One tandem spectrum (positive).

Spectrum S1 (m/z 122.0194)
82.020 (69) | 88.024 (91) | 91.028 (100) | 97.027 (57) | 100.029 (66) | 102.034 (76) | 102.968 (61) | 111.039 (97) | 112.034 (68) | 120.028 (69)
Unknown. tR 56 s.

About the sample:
MS platform: maXis
Method: C18 reversed-phase, positive mode, maXis
Run type: blank
Data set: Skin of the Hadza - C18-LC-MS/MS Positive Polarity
Tags: food, honey, plants, environment
Accession: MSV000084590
